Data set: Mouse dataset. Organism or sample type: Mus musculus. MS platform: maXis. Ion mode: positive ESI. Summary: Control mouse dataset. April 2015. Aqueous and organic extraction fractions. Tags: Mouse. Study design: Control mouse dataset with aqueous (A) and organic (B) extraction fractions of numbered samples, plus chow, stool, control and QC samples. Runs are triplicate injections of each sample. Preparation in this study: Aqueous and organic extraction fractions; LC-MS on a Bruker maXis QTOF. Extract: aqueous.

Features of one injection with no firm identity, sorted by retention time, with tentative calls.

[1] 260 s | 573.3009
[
  (129.101, 8) [C6H13N2O+]
  (136.076, 9) [C8H10NO+]
  (141.102, 25) [C7H13N2O+]
  (159.089, 8)
  (169.095, 100)
  (170.098, 20)
  (188.071, 19) [C11H10NO2+]
  (201.124, 10) [C9H17N2O3+]
  (205.097, 9) [C11H13N2O2+]
  (256.125, 7) [C6H18N5O6+]
  (282.180, 24) [C14H24N3O3+]
  (283.184, 11)
  (292.125, 27) [C9H18N5O6+]
  (351.202, 9) [C17H27N4O4+]
  (369.210, 12)
  (424.243, 9) [C21H34N3O6+]
  (526.190, 8)
  (573.296, 19) [C28H41N6O7+ (precursor)]
]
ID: Best ion formula, uncertain: C28H41N6O7+. (p = 0.76)

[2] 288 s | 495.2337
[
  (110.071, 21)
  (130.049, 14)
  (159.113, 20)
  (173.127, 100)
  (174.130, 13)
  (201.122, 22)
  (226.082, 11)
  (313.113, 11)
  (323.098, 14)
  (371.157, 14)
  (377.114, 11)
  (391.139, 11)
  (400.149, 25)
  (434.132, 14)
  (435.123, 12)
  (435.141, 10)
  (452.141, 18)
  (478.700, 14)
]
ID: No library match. Formula: undetermined. Small ions: 130.049 C5H8NO3+.

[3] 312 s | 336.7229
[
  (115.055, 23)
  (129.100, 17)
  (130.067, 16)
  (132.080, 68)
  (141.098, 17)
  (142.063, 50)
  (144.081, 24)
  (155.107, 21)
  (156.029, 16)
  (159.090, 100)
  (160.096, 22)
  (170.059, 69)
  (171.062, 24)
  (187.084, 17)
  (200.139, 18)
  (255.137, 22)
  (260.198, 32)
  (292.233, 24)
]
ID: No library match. Formula: undetermined. Small ions: 132.080 C9H10N+, 115.055 C9H7+.

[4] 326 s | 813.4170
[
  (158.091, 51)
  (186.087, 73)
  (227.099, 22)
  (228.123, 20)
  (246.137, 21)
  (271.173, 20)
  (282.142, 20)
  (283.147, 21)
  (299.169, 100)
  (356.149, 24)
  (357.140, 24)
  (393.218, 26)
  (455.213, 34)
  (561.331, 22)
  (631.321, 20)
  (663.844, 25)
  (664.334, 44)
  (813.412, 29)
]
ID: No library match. Formula: undetermined. Small ions: 158.091 C6H12N3O2+.

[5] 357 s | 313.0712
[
  (98.978, 4)
  (147.060, 7)
  (148.025, 4)
  (151.028, 5)
  (180.004, 100)
  (181.006, 12)
  (195.028, 10) [C9H7O5+]
  (198.014, 7)
  (202.105, 4)
  (206.097, 4)
  (231.907, 5)
  (280.035, 10)
  (281.036, 7)
  (283.085, 4)
  (295.057, 8)
  (297.041, 6)
  (298.046, 15) [C16H10O6+•]
  (313.070, 38) [C17H13O6+ (precursor)]
]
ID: Best ion formula, uncertain: C17H13O6+. (p = 0.69).
Structure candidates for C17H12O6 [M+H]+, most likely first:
- Betavulgarin, COc1c2c(cc3occ(-c4ccccc4O)c(=O)c13)OCO2, p=11%
- Irisone A, COc1ccccc1-c1coc2cc3c(c(O)c2c1=O)OCO3, p=4%
- not listed, p=85%

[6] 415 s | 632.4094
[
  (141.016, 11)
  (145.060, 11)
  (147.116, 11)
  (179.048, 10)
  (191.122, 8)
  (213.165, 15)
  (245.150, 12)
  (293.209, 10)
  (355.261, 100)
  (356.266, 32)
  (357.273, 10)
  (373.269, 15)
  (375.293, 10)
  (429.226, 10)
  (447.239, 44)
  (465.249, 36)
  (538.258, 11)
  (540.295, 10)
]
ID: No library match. Formula: undetermined. Small ions: 147.116 C11H15+, 145.060 C5H9N2O3+.

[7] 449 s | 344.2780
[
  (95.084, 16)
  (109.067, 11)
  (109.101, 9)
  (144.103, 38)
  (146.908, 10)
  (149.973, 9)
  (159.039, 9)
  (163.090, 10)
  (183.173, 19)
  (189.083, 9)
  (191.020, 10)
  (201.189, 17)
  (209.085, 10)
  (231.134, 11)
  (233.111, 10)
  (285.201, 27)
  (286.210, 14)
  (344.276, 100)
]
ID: The ion is C19H38NO4+.

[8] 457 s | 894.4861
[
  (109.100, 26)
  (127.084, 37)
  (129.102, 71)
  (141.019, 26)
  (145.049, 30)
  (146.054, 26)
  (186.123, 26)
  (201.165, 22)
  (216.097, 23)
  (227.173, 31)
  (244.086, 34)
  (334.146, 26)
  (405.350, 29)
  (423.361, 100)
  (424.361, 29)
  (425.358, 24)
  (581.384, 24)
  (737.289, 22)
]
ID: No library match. Formula: undetermined. Small ions: 141.019 C6H5O4+, 109.100 C8H13+.

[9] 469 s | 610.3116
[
  (95.084, 39) [C7H11+]
  (116.017, 14) [C4H6NOS+]
  (149.132, 14) [C11H17+]
  (162.021, 41) [C5H8NO3S+]
  (179.048, 100)
  (181.043, 14) [C8H9N2OS+]
  (201.157, 16)
  (207.212, 27)
  (233.059, 44)
  (245.057, 19)
  (303.230, 85) [C20H31O2+]
  (304.236, 17)
  (308.087, 27) [C13H14N3O6+]
  (388.224, 14)
  (481.273, 24) [C25H41N2O5S+]
  (535.281, 32) [C28H43N2O6S+ loss of C2H5NO2]
  (536.281, 22) [C27H42N3O6S+ loss of C3H6O2]
  (610.309, 23) [C30H48N3O8S+ (precursor)]
]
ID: C30H48N3O8S+; most likely C30H47N3O8S as [M+H]+. No structure assigned. Class: Carboxylic acids and derivatives. A better scan would help confirm this. (p = 0.86)

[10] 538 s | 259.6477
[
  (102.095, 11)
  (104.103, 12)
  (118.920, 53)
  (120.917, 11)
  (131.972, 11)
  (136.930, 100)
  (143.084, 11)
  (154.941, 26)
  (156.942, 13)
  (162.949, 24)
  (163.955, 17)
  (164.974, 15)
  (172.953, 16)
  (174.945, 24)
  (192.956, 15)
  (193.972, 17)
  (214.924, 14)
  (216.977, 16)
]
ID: Likely inorganic or metal-containing ion. A better scan would help confirm this. (p = 0.78)

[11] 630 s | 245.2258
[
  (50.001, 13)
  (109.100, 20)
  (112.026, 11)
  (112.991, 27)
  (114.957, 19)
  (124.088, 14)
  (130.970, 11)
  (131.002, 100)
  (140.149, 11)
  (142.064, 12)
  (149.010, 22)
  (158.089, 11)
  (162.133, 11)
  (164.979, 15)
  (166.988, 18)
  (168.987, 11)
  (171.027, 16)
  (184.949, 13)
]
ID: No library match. Formula: undetermined.

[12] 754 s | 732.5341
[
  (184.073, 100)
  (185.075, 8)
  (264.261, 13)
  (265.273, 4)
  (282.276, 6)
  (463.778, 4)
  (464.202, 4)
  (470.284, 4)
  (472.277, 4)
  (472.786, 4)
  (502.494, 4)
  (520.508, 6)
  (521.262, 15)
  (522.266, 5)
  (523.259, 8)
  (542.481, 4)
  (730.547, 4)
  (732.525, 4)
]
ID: Best ion formula, uncertain: C39H76N2O8P+.

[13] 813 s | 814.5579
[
  (125.001, 7)
  (146.982, 11)
  (184.073, 100) [C5H15NO4P+]
  (185.076, 33)
  (279.263, 6)
  (486.291, 5)
  (504.338, 7)
  (575.501, 5) [C37H67O4+]
  (631.524, 5) [C40H71O5+]
  (635.505, 9)
  (673.514, 8) [C38H74O7P+]
  (754.484, 7)
  (755.511, 11) [C41H74NO9P+•]
  (771.469, 5)
  (810.597, 12)
  (812.545, 8)
  (812.583, 7)
  (814.551, 15) [C44H81NO10P+ (precursor)]
]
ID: Likely the lipid PC 36:4;O2 (C44H80NO10P, [M+H]+). (p = 0.76)
